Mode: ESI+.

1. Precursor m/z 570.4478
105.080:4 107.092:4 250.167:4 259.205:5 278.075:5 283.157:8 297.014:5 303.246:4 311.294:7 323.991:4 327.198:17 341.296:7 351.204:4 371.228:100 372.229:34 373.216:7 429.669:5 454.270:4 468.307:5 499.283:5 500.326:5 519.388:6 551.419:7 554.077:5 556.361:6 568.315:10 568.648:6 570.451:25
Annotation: Best ion formula, uncertain: C36H60NO4+. A better scan would help confirm this. Much of the strong signal is not assigned to this ion. Observed at 10.7 min.

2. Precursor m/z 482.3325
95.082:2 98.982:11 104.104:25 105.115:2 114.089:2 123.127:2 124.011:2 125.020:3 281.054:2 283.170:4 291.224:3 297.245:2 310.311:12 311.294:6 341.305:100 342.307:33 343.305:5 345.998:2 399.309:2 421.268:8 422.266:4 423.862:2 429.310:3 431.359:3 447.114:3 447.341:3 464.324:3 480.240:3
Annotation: Candidate ion formulas, none certain: C29H44N3O3+, score 0.18. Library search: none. Observed at 10.3 min.

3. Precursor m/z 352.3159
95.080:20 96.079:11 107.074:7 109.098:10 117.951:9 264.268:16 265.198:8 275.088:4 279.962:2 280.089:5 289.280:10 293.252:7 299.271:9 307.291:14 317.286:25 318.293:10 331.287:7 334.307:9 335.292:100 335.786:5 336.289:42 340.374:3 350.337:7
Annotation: Best ion formula, uncertain: C22H42NO2+. A better scan would help confirm this. Observed at 10.8 min.
Peaks:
336.289 C21H38NO2+ (loss of CH4)
335.292 C22H39O2+ (loss of NH3)
334.307 C22H40NO+ (loss of H2O)
299.271 C22H35+ (loss of 2 H2O + NH3)
264.268 C18H34N+ (loss of C4H8O2)

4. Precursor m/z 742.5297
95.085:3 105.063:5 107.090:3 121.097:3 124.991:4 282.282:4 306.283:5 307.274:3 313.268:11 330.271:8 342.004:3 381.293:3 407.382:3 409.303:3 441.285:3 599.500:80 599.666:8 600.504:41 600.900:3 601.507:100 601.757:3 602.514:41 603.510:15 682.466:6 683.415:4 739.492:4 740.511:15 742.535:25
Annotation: Probably PE 36:3, C41H76NO8P, as [M+H]+. Observed at 10.9 min.
Peaks:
742.535 C41H77NO8P+ precursor
602.514 C38H68NO4+
600.504 C35H71NO4P+
599.500 C39H67O4+

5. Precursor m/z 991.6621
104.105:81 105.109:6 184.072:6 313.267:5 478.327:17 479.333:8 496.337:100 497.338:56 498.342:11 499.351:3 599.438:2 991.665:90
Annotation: Best ion formula, uncertain: C48H101N2O14P2+. Likely class: Glycerophospholipids. Observed at 9.7 min.
Peaks:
991.665 C48H101N2O14P2+ precursor
479.333 C28H47O6+
184.072 C5H15NO4P+

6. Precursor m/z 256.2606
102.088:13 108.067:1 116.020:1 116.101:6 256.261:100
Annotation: Best ion formula, uncertain: C16H34NO+. Observed at 11.0 min.

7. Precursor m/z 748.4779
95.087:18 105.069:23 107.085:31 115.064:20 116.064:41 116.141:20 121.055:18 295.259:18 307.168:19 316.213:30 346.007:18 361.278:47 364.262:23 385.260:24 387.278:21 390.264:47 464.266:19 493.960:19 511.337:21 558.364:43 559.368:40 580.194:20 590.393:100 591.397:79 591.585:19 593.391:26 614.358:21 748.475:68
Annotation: Low-mass fragments fit 107.085 C8H11+, 105.069 C8H9+. No confident formula. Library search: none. Observed at 9.1 min.

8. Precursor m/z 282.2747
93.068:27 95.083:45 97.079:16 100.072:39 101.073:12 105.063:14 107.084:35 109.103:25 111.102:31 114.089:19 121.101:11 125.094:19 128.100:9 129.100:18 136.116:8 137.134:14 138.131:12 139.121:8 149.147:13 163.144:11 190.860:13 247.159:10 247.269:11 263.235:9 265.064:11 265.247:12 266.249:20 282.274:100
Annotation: No confident formula. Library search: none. Observed at 11.1 min.

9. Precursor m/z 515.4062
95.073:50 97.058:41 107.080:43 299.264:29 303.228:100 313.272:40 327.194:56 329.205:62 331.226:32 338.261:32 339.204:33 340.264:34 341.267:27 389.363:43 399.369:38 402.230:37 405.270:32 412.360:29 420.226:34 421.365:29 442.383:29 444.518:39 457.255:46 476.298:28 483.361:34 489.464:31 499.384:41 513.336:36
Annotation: Best ion formula, uncertain: C33H55O4+. Much of the strong signal is not assigned to this ion. Observed at 11.5 min.

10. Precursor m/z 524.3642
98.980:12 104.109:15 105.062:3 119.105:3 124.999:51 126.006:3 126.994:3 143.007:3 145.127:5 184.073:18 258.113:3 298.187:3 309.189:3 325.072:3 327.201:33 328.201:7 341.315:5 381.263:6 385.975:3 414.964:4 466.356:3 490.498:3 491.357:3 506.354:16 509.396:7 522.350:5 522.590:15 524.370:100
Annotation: Best ion formula, uncertain: C26H55NO7P+. Likely class: Glycerophospholipids. Observed at 10.7 min.
Peaks:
524.370 C26H55NO7P+ precursor
506.354 C26H53NO6P+ (loss of H2O)
184.073 C5H15NO4P+
124.999 C2H6O4P+

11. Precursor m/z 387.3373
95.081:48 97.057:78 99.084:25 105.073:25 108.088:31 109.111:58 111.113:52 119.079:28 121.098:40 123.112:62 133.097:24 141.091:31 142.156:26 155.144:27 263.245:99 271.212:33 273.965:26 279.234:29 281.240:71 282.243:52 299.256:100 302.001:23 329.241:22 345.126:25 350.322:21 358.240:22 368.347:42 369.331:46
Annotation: Low-mass fragments fit 141.091 C8H13O2+. No confident formula. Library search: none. Observed at 11.3 min.

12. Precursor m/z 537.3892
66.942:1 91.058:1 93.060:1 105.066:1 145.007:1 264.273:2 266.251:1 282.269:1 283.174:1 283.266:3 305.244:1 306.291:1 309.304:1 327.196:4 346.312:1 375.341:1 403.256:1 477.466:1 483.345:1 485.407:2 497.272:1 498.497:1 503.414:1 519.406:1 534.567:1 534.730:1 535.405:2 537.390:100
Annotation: Best ion formula, uncertain: C35H53O4+. Observed at 11.5 min.

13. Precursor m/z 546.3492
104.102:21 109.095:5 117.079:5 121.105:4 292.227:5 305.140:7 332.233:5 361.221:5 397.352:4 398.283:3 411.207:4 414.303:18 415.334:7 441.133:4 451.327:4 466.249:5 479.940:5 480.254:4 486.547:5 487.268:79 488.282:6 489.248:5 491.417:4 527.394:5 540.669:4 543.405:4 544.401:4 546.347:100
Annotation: Best ion formula, uncertain: C26H54NNaO7P+. A better scan would help confirm this. Observed at 11.6 min.

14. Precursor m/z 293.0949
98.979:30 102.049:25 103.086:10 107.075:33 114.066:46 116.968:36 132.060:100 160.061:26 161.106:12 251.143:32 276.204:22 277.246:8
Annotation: Best ion formula, uncertain: C10H17N2O8+. Much of the strong signal is not assigned to this ion. Observed at 8.5 min.

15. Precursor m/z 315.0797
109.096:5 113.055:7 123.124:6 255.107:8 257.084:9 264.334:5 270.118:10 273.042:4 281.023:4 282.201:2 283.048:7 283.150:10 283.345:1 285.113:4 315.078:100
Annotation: Best ion formula, uncertain: C10H16N2NaO8+. This ion alone may not settle the call. Observed at 8.6 min.

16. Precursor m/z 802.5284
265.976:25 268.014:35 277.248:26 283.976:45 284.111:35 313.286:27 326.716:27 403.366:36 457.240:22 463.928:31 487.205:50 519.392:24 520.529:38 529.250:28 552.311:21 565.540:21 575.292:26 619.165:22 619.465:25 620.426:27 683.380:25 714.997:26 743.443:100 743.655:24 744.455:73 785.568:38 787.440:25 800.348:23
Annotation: Best ion formula, uncertain: C44H78NNaO8P+. This ion alone may not settle the call. Observed at 11.5 min.

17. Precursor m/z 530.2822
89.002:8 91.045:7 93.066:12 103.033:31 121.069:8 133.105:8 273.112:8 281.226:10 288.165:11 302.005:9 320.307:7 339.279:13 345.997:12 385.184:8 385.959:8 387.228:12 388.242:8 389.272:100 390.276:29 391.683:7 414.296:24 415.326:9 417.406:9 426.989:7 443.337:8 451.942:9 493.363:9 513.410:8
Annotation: Best ion formula, uncertain: C26H45NO8P+. Observed at 10.4 min.

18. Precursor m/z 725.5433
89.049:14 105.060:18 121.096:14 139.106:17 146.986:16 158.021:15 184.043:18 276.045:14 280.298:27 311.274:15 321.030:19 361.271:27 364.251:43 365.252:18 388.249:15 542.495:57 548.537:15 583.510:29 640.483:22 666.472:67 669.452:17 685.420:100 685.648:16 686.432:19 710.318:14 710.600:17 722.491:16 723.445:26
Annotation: Precursor loses C3H9N to 666.472. Low-mass fragments fit 121.096 C4H13N2O2+. No confident formula. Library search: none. Observed at 11.6 min.

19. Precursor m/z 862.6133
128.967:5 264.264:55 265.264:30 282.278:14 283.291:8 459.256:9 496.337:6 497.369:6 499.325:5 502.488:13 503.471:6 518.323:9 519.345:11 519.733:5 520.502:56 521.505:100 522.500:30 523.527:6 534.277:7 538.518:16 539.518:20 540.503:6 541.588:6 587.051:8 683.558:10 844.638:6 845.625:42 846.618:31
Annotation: Best ion formula, uncertain: C46H88NO13+. Observed at 9.8 min.

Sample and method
Sample origin: Homo sapiens
Acquired on: micrOTOF-Q II
Study: Study on the metabolomics and lipidomics approach of cells infected by SARS-CoV-2 virus
Accession: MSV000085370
